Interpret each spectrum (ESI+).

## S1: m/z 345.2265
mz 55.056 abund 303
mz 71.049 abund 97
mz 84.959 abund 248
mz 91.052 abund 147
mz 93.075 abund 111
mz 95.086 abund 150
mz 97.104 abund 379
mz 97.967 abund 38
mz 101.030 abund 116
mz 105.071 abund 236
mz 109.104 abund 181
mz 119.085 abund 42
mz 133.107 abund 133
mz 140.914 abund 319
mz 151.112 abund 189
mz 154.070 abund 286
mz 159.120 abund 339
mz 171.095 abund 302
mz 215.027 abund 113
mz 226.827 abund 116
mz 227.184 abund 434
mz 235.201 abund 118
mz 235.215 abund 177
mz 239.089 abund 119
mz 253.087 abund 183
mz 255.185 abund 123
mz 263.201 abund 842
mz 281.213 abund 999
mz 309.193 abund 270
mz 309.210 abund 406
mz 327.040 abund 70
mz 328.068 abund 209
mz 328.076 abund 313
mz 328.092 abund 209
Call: Best ion formula, uncertain: C18H33O6+. RT 1478 s.

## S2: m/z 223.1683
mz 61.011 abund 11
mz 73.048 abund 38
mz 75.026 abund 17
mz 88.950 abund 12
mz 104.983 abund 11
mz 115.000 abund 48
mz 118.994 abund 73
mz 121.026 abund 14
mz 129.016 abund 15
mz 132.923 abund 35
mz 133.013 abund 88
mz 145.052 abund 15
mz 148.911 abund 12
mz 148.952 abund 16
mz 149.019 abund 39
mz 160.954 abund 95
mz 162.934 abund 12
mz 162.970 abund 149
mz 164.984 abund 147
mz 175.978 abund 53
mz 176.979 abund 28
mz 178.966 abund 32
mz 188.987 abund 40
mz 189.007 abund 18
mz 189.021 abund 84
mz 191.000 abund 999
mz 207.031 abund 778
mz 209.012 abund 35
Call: Best ion formula, uncertain: C14H23O2+. This spectrum alone may not be enough to confirm it. Much of the strong signal is not assigned to this ion. RT 1479 s.

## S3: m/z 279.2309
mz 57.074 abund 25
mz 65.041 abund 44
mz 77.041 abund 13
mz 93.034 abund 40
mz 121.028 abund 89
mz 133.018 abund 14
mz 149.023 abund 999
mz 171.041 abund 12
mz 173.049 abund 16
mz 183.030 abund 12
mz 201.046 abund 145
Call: Best ion formula, uncertain: C18H31O2+. May be an in-source fragment. Much of the strong signal is not assigned to this ion. RT 1479 s.

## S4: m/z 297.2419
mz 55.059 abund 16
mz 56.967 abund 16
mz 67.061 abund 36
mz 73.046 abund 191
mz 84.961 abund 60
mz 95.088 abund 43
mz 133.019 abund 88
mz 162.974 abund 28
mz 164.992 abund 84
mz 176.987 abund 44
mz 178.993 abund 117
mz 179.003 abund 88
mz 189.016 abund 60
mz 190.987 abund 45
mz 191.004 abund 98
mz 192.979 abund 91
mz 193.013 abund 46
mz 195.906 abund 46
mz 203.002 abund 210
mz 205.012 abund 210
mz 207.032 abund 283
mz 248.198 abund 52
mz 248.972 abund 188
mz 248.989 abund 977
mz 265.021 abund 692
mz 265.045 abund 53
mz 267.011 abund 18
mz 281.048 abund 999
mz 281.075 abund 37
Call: Reads as siloxane background ion. RT 1479 s.

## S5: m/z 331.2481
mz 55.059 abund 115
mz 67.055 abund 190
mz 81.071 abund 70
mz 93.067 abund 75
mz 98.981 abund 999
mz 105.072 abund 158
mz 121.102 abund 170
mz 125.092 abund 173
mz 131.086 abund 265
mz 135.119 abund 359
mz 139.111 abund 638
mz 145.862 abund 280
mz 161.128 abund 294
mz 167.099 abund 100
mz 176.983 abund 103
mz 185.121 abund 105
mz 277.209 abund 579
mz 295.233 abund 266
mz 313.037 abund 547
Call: Best ion formula, uncertain: C18H35O5+. A better scan would help confirm this. Much of the strong signal is not assigned to this ion. RT 1479 s.

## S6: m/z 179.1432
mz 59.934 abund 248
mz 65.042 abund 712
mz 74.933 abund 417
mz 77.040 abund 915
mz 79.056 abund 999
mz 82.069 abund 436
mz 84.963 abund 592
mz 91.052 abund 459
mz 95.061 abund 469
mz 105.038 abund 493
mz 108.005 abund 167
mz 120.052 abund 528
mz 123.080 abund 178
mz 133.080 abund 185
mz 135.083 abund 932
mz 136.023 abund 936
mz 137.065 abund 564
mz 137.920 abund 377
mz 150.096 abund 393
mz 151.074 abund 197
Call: Ion C12H19O+, likely [M+H]+ of C12H18O; structure open. Much of the strong signal is not assigned to this ion. RT 1481 s.

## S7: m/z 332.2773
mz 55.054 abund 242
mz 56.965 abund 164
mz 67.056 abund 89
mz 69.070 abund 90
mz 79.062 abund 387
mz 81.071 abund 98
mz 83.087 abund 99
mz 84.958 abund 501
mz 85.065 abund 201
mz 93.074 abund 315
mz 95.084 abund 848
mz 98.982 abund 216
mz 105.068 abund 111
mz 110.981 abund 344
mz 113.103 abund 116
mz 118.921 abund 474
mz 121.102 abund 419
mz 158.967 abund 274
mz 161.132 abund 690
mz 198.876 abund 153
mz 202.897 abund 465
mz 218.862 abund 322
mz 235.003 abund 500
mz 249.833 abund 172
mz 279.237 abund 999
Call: Low-mass fragments fit 121.102 C9H13+, 83.087 C6H11+, 81.071 C6H9+, 69.070 C5H9+, 55.054 C4H7+. RT 1481 s.

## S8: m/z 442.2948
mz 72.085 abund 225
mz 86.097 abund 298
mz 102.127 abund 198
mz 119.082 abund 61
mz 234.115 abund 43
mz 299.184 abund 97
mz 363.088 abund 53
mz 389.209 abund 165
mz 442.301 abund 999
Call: Low-mass fragments fit 102.127 C6H16N+, 86.097 C5H12N+. RT 1481 s.

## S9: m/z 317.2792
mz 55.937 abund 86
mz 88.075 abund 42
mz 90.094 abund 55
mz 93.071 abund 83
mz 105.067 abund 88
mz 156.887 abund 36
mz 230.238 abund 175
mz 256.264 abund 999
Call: Formula candidates: C17H37N2O3+, score 0.49. Low-mass fragments fit 93.071 C7H9+. RT 1482 s.

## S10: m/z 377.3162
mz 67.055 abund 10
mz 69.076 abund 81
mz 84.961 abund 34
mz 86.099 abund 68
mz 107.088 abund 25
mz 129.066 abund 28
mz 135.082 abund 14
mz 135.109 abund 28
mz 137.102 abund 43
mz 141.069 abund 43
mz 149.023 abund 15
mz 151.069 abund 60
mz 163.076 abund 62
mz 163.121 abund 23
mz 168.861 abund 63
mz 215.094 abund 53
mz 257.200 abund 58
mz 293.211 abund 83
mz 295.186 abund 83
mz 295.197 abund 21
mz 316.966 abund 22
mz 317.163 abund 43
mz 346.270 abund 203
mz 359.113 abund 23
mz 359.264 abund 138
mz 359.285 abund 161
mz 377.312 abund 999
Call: Low-mass fragments fit 135.082 C9H11O+, 129.066 C5H9N2O2+. RT 1483 s.

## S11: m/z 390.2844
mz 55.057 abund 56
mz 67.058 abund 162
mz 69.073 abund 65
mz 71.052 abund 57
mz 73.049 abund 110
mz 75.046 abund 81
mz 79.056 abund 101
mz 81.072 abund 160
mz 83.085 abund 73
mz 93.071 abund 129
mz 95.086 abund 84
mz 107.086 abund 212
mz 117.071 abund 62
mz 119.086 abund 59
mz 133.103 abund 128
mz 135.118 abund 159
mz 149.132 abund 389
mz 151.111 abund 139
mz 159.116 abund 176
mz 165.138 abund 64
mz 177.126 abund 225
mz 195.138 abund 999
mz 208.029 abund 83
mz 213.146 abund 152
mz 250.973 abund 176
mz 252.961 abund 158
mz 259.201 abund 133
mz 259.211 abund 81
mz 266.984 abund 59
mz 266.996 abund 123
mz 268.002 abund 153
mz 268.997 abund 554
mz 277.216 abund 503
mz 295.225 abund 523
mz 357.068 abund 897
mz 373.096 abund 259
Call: Ion C20H40NO6+, likely [M+NH4]+ of C20H36O6; structure open. RT 1485 s.

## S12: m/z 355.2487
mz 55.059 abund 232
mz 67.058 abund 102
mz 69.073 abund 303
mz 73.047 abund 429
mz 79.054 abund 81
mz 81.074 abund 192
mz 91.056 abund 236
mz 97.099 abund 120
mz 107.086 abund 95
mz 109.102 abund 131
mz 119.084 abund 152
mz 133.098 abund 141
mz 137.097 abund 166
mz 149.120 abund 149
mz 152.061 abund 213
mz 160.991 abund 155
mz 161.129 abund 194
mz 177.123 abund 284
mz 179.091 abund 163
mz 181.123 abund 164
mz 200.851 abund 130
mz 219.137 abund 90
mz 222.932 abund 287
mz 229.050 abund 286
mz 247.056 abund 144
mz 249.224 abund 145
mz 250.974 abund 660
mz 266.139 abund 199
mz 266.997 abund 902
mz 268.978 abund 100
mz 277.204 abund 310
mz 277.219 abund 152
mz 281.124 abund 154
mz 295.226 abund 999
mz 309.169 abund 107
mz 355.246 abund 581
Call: Fragments: 295.226 C18H31O3+, 91.056 C7H7+. Best ion formula, uncertain: C20H35O5+. Much of the strong signal is not assigned to this ion. RT 1488 s.

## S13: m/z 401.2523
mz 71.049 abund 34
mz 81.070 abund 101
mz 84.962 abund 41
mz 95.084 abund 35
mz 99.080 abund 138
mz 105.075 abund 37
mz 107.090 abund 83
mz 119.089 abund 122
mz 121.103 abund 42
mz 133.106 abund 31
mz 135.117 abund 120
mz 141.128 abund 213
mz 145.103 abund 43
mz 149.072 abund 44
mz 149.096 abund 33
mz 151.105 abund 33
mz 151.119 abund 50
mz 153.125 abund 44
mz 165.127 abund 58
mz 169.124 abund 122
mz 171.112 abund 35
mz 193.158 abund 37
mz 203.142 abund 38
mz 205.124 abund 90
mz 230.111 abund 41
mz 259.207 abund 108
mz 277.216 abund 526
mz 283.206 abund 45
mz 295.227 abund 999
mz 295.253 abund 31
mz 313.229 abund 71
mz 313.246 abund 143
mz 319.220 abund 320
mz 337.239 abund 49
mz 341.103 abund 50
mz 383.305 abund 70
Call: Low-mass fragments fit 169.124 C10H17O2+, 135.117 C10H15+, 81.070 C6H9+. RT 1491 s.

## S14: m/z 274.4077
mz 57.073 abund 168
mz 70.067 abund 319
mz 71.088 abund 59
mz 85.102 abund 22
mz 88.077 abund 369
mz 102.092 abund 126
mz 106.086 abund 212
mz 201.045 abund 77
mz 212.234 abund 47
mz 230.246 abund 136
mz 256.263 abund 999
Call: Unknown. RT 1492 s.

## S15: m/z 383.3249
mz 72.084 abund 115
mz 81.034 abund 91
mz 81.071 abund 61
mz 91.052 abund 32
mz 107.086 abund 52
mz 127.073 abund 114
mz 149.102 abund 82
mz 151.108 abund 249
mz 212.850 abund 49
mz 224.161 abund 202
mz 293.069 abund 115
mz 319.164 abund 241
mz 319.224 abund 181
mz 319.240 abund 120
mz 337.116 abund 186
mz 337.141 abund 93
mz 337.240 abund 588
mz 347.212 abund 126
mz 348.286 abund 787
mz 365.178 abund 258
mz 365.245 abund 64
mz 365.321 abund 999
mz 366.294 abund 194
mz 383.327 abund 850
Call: Best ion formula, uncertain: C22H43N2O3+. A better scan would help confirm this. RT 1492 s.

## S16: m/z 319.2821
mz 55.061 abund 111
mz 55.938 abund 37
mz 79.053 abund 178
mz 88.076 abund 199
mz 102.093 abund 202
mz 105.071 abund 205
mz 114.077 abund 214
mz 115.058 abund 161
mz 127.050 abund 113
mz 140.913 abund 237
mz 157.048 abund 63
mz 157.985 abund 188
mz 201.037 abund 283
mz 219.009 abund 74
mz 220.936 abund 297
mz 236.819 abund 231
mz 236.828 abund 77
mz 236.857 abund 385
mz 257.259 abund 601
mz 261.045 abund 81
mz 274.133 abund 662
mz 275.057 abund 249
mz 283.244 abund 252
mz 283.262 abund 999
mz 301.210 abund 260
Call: Losses from the precursor: 2 H2O to 283.262. Low-mass fragments fit 105.071 C8H9+, 88.076 C4H10NO+. RT 1493 s.

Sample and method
Source given for the study: vinegar
Mass spectrometer: Agilent 5977B,  TripleTOF5600
Sample: material: commercial vinegar
Data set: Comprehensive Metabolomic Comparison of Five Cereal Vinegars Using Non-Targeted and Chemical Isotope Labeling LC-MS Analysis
